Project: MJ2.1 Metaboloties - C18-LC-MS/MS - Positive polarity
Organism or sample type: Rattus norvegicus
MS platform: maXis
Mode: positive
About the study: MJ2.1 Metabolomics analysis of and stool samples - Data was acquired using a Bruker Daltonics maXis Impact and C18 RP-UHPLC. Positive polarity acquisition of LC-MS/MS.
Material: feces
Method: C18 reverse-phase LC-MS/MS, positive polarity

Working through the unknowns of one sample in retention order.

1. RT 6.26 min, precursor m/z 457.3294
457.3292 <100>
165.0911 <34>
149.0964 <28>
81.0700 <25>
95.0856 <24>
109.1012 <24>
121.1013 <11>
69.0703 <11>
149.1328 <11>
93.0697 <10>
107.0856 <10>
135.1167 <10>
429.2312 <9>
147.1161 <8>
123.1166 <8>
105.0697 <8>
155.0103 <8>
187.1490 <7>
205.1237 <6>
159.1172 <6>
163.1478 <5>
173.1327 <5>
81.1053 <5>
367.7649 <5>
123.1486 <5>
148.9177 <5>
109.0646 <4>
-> Tentative composition C27H46NaO4+. This ion alone may not settle the call. Estimated probability 0.54.

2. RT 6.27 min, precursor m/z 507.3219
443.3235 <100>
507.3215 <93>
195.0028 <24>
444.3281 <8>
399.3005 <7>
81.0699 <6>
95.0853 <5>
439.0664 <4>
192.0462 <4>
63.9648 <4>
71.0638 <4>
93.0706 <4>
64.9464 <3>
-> Fragments with one fitting formula: 95.0853 C7H11+, 81.0699 C6H9+. No formula scored well. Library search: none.

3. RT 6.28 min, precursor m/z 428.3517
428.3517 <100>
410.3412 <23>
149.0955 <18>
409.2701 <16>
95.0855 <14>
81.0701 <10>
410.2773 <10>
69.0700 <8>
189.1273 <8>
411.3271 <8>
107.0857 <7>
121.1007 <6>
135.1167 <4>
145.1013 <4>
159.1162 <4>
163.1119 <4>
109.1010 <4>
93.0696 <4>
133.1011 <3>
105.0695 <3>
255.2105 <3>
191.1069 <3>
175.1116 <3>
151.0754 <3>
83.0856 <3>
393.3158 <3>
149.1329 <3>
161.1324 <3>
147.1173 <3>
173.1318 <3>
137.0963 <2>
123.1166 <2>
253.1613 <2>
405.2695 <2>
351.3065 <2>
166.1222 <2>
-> Precursor loses H2O to 410.3412, H2O + NH3 to 393.3158. Main product ions: 410.3412 C28H44NO+, 149.0955 C10H13O+, 95.0855 C7H11+. Tentative composition C28H46NO2+. Estimated probability 0.81.

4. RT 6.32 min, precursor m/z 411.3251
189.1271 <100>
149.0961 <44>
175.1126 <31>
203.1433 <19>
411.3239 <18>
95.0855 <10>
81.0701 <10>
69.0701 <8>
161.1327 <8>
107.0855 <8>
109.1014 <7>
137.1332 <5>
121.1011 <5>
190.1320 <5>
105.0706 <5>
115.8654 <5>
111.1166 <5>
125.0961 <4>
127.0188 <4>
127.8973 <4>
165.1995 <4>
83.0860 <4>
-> Tentative composition C28H43O2+. A better scan would help confirm this. Estimated probability 0.87.

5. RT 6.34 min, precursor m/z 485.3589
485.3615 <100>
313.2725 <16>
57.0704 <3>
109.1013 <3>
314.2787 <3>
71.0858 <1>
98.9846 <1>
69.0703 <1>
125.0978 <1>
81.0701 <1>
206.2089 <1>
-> Fragments with one fitting formula: 109.1013 C8H13+, 71.0858 C5H11+, 57.0704 C4H9+. No formula scored well. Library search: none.

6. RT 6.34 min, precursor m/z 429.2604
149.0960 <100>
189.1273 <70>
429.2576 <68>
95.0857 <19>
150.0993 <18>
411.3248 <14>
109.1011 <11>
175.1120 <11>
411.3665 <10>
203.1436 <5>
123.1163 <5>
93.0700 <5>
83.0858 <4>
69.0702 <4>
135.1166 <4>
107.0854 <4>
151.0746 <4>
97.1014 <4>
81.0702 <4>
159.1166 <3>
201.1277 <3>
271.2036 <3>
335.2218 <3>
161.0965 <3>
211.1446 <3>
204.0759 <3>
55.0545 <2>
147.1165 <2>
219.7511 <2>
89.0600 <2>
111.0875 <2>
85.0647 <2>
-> Fragments with one fitting formula: 149.0960 C10H13O+, 123.1163 C9H15+, 109.1011 C8H13+, 95.0857 C7H11+. Ranked ion formulas (unconfirmed): C24H38NaO5+ (83% of fragment height). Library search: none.

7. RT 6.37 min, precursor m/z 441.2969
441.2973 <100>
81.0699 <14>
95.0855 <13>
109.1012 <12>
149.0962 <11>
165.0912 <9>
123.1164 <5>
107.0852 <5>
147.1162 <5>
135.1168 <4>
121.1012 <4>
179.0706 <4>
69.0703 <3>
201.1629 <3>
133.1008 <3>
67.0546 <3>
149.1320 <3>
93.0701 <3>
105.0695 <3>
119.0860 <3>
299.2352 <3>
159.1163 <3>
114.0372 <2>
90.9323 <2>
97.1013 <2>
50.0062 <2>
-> Fragments: 109.1012 C8H13+, 95.0855 C7H11+, 81.0699 C6H9+. Tentatively Maxacalcitol, C=C1C(=CC=C2CCCC3(C)C2CCC3C(C)OCCC(C)(C)O)CC(O)CC1O or a related isomer (C26H42O4, [M+Na]+). Estimated probability 0.68.
Candidates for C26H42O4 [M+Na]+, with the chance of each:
43% Maxacalcitol, C=C1C(=CC=C2CCCC3(C)C2CCC3C(C)OCCC(C)(C)O)CC(O)CC1O
9% CCC1C(=O)C2C3CCC(C(C)CCC(=O)O)C3(C)CCC2C2(C)CCC(O)CC12
5% C=C1C(=CC=C2CCCC3(C)C2CCC3C(C)COCC(C)(C)O)CC(O)CC1O
4% CC1OC(O)C2C1C(O)CC1C3(C)CCC4C(C)(C)CCCC4(C)C3CC(=O)C21C
39% none of these

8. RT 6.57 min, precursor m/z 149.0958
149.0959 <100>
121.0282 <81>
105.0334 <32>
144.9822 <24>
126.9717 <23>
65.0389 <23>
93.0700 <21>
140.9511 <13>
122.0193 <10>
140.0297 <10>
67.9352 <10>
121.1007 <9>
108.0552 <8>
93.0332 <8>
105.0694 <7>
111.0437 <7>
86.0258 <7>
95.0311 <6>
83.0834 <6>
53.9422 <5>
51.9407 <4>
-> Precursor loses CO to 121.1007, C4H8 to 93.0332. Peaks explained: 105.0334 C7H5O+, 65.0389 C5H5+. Composition C10H13O+; not identified further.

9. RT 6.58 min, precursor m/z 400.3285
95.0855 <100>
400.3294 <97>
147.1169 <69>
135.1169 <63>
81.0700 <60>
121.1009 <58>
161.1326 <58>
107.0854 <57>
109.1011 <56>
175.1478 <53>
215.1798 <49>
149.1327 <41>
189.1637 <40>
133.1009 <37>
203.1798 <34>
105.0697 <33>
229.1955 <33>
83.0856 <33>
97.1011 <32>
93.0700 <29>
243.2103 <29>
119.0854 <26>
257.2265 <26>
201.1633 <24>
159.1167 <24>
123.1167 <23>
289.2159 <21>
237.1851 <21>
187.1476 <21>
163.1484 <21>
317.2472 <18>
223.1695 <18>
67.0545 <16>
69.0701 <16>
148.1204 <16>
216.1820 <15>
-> Tentative composition C27H43O2+. The selected precursor is its M+1 isotope peak. Estimated probability 0.78.

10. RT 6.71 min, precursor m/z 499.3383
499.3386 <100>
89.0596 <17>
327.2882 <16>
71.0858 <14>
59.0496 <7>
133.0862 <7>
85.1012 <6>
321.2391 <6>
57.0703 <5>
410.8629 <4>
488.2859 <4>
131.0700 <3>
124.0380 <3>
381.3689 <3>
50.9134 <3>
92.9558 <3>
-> Fragments with one fitting formula: 133.0862 C6H13O3+, 89.0596 C4H9O2+, 85.1012 C6H13+, 71.0858 C5H11+, 59.0496 C3H7O+, 57.0703 C4H9+. Often a marker: 133.0862 (polyethylene glycol unit), 89.0596 (polyethylene glycol unit); isomers are possible. Ranked ion formulas (unconfirmed): C26H47N2O7+ (71% of fragment height). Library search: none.

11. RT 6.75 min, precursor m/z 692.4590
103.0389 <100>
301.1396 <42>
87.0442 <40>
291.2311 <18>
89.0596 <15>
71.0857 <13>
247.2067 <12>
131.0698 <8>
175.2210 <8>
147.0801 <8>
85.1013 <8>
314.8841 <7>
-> Peaks explained: 291.2311 C19H31O2+, 247.2067 C17H27O+, 103.0389 C4H7O3+, 89.0596 C4H9O2+, 87.0442 C4H7O2+, 71.0857 C5H11+. Tentatively CCCCCCCCCc1ccc(OCCOCCOCCOCCOCCOCCOCCOCCOCCOCC(=O)O)cc1 or a related isomer (C35H62O12, [M+NH4]+). Estimated probability 0.52.
Candidates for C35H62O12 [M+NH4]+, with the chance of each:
42% CCCCCCCCCc1ccc(OCCOCCOCCOCCOCCOCCOCCOCCOCCOCC(=O)O)cc1
6% CCC(C)CCC(CC)c1ccc(OCCOCCOCCOCCOCCOCCOCCOCCOCCOCC(=O)O)cc1
52% none of these

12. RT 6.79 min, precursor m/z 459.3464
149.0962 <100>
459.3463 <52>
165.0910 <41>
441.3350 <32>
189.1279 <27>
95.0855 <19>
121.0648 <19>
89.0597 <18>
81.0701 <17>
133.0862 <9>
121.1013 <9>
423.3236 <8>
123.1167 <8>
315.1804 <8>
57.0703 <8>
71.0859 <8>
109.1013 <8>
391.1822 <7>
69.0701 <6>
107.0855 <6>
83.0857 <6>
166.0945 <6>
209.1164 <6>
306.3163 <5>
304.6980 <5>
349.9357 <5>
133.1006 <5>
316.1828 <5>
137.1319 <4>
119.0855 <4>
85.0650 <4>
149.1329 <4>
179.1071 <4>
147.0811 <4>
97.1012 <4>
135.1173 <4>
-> Precursor loses H2O to 441.3350. Tentative composition C29H47O4+. A better scan would help confirm this. Estimated probability 0.88.

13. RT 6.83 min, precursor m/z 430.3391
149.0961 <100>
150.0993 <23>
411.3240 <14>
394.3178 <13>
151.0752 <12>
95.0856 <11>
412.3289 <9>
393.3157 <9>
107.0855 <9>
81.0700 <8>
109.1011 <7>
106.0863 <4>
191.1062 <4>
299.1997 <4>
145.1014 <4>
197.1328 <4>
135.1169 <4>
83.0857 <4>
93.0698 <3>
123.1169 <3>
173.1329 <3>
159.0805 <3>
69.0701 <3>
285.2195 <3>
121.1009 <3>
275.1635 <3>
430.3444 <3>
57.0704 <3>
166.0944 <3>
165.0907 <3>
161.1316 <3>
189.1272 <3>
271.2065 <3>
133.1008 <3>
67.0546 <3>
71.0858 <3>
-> Precursor loses 2 H2O to 394.3178. Tentative composition C28H45O3+. The selected precursor is its M+1 isotope peak. Estimated probability 0.90.

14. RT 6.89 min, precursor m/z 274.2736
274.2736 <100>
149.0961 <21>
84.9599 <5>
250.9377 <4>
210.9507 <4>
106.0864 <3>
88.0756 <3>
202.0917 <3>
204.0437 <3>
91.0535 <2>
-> Fragment formulas: 106.0864 C4H12NO2+, 88.0756 C4H10NO+. Composition C16H36NO2+; not identified further.

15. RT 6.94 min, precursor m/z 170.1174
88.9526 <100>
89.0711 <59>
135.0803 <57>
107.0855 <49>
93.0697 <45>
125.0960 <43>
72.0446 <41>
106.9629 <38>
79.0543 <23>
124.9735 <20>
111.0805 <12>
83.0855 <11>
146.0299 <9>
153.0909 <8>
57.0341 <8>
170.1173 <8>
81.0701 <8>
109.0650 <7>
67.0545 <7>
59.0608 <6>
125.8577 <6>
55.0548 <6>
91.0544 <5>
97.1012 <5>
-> Precursor loses H2O + NH3 to 135.0803, CH3NO to 125.0960, C3H9NO2 to 79.0543. Main product ions: 135.0803 C9H11O+, 107.0855 C8H11+, 93.0697 C7H9+. Composition C9H16NO2+; not identified further. Estimated probability 0.99.

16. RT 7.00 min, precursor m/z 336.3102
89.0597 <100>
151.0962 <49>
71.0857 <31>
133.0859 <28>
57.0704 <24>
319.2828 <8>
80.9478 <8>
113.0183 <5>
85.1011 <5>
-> Main product ions: 319.2828 C18H39O4+, 151.0962 C6H15O4+, 85.1011 C6H13+, 71.0857 C5H11+, 57.0704 C4H9+. Tentatively Triethylene Glycol Monododecyl Ether, CCCCCCCCCCCCOCCOCCOCCO or a related isomer (C18H38O4, [M+NH4]+). Estimated probability 0.62.
Candidates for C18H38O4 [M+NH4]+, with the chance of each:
62% Triethylene Glycol Monododecyl Ether, CCCCCCCCCCCCOCCOCCOCCO
3% 2-[2-[2-(10-methylundecoxy)ethoxy]ethoxy]ethanol, CC(C)CCCCCCCCCOCCOCCOCCO
35% none of these
